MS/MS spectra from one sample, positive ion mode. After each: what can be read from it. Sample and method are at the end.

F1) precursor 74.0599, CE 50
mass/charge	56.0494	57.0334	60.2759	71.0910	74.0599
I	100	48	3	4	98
label	C3H6N+ (H2O lost)	C3H5O+ (NH3 lost)	-	-	C3H8NO+ precursor
Composition C3H8NO+; not identified further. May be an in-source fragment. (p = 1.00). Retention time: 14.3 min.

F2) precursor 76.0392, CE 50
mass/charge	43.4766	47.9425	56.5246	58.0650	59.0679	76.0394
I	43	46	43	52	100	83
Best ion formula, uncertain: C2H6NO2+. Much of the strong signal is not assigned to this ion. Retention time: 14.3 min.

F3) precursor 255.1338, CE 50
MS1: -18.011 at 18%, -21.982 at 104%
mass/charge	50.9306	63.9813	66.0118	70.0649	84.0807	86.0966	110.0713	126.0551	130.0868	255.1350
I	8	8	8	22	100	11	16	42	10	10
label	-	-	-	C4H8N+	C5H10N+	C5H12N+	-	C6H8NO2+	C6H12NO2+	C12H19N2O4+ precursor
Likely formula C12H18N2O4 ([M+H]+, ion C12H19N2O4+). Likely class: Carboxylic acids and derivatives. (p = 0.79). Retention time: 14.3 min.
Ranked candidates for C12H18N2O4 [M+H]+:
Pyridosine, Cc1cc(=O)c(O)cn1CCCCC(N)C(=O)O, p=0.08
Furosine, NC(CCCCNCC(=O)c1ccco1)C(=O)O, p=0.06
other, p=0.86

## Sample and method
Organism: Escherichia coli
Instrument: Thermo Orbitrap Exploris 240
Material: culture supernatant
Dose: 4x MIC
Strain: clinical isolate
Time: 0 h
Dataset: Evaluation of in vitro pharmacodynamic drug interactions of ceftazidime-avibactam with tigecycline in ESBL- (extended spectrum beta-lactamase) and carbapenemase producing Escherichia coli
